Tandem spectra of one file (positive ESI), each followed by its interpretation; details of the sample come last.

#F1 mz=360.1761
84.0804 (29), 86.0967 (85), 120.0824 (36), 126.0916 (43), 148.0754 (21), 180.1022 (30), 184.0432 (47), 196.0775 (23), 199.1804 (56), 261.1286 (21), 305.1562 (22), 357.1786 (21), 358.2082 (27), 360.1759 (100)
Low-mass fragments fit 126.0916 C7H12NO+, 86.0967 C5H12N+, 84.0804 C5H10N+. Often a marker: 86.0967 (leucine or isoleucine immonium), 84.0804 (lysine or pipecolate immonium); isomers are possible. No confident formula. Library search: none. It comes off at 3.4 min.

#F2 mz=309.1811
83.0865 (20, C6H11+), 107.0495 (14, C7H7O+), 124.0767 (9, C7H10NO+), 126.0919 (58, C7H12NO+), 136.0762 (24, C8H10NO+), 138.0916 (33, C8H12NO+), 164.0712 (38, C9H10NO2+), 166.0862 (47, C9H12NO2+), 219.0816 (17), 237.0914 (14), 247.0758 (100), 248.0791 (16), 265.0859 (19), 291.1704 (20, C16H23N2O3+ (H2O lost))
The ion is C16H25N2O4+. A better scan would help confirm this. It comes off at 3.4 min.

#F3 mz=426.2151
89.0595 (4), 126.0921 (4, C7H12NO+), 150.0908 (3, C9H12NO+), 166.0883 (2), 168.1032 (3, C9H14NO2+), 180.1021 (38, C10H14NO2+), 181.1041 (4), 210.1130 (4, C11H16NO3+), 303.1692 (3), 339.0307 (3), 349.1896 (2), 375.2002 (3), 423.2039 (2), 426.2148 (100, precursor)
Tentative composition C22H28N5O4+. A better scan would help confirm this. It comes off at 3.6 min.

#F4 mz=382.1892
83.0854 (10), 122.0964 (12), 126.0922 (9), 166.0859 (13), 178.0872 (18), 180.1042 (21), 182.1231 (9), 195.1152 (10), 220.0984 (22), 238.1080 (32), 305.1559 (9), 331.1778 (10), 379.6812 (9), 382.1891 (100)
Low-mass fragments fit 126.0922 C7H12NO+, 122.0964 C8H12N+, 83.0854 C6H11+. No confident formula. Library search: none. It comes off at 3.5 min.

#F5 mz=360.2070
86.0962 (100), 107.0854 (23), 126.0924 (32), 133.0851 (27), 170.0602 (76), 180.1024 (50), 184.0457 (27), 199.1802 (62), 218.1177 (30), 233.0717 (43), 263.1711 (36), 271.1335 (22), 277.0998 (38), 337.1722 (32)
Low-mass fragments fit 107.0854 C8H11+, 86.0962 C5H12N+. Often a marker: 86.0962 (leucine or isoleucine immonium); isomers are possible. No confident formula. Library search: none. It comes off at 3.5 min.

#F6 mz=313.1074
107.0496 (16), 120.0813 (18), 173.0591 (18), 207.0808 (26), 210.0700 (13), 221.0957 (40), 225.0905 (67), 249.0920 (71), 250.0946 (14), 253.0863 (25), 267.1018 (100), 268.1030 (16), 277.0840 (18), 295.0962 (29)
Neutral losses: H2O to 295.0962, CH2O2 to 267.1018, C2H4O2 to 253.0863, CH2O2 + H2O to 249.0920. Low-mass fragments fit 120.0813 C8H10N+, 107.0496 C7H7O+. Often a marker: 120.0813 (phenylalanine immonium); isomers are possible. No confident formula. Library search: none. It comes off at 3.6 min.

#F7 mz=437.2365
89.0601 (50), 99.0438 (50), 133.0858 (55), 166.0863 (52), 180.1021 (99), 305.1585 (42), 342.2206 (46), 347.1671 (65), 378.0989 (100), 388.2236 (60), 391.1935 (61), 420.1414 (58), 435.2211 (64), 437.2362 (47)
Tentative composition C18H38NaO10+. Much of the strong signal is not assigned to this ion. It comes off at 3.7 min.

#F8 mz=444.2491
150.0547 (22, C8H8NO2+), 152.0705 (21, C8H10NO2+), 154.0869 (8, C8H12NO2+), 166.0867 (7, C9H12NO2+), 168.1024 (11, C9H14NO2+), 227.1170 (8), 229.1334 (11, C14H17N2O+), 241.1348 (7, C15H17N2O+), 283.1457 (9, C17H19N2O2+), 299.1398 (17, C17H19N2O3+), 301.1547 (100, C17H21N2O3+), 302.1586 (22), 317.1491 (31, C17H21N2O4+), 444.2491 (16, precursor)
Likely formula C24H33N3O5 ([M+H]+, ion C24H34N3O5+). Likely class: Tetrapyrroles and derivatives. It comes off at 3.6 min.

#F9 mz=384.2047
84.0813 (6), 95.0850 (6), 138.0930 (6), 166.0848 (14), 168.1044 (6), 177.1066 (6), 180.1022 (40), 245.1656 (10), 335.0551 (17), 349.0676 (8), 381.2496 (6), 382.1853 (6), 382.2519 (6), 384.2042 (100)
Tentative composition C23H27N3NaO+. A better scan would help confirm this. It comes off at 3.6 min.

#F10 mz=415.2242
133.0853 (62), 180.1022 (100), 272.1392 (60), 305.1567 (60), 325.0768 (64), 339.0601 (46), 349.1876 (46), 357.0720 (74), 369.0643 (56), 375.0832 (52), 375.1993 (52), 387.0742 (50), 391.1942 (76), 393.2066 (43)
Tentative composition C23H31N2O5+. A better scan would help confirm this. Much of the strong signal is not assigned to this ion. It comes off at 3.6 min.

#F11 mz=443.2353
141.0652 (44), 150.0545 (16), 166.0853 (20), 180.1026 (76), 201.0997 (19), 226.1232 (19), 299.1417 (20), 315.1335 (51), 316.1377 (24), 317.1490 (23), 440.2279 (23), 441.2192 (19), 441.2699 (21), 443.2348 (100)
No confident formula. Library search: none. It comes off at 3.6 min.

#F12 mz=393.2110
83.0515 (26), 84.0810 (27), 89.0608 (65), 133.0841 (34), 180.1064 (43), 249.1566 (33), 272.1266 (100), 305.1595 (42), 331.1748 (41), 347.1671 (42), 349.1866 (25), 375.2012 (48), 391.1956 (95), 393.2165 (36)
Neutral losses: H2O to 375.2012. Low-mass fragments fit 84.0810 C5H10N+. Often a marker: 84.0810 (lysine or pipecolate immonium); isomers are possible. No confident formula. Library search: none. It comes off at 3.6 min.

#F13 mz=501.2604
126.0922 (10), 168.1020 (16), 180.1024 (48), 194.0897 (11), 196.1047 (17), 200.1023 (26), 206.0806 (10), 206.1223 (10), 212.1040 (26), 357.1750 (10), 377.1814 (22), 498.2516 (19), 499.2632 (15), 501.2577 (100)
Low-mass fragments fit 126.0922 C7H12NO+. No confident formula. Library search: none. It comes off at 3.6 min.

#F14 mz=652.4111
89.0597 (78, C4H9O2+), 133.0861 (100, C6H13O3+), 175.1007 (17), 177.1101 (41), 180.1016 (45, C10H14NO2+), 182.0841 (22), 209.1406 (36, C12H19NO2+•), 237.1319 (14), 239.1023 (15), 305.1843 (14), 635.3828 (17), 650.2889 (16), 650.3329 (14), 652.4122 (23, precursor)
Tentative composition C28H62NO15+. Likely class: Organooxygen compounds. It comes off at 3.5 min.

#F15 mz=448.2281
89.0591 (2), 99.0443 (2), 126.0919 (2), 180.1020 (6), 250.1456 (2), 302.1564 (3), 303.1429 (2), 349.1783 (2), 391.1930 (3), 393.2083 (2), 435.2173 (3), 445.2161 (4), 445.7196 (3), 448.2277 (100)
Low-mass fragments fit 126.0919 C7H12NO+, 99.0443 C5H7O2+. No confident formula. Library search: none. It comes off at 3.7 min.

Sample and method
Source: Homo sapiens
MS platform: maXis
Study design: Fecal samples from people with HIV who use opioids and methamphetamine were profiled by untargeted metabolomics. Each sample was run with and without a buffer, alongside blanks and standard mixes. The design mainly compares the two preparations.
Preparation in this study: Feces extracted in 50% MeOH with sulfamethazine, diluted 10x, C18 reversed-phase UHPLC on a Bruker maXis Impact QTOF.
Treatment: no buffer
Material: feces
Extract: 50% methanol
Clinical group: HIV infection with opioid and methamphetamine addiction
Method: C18 RP-UHPLC, Bruker maXis Impact
Study: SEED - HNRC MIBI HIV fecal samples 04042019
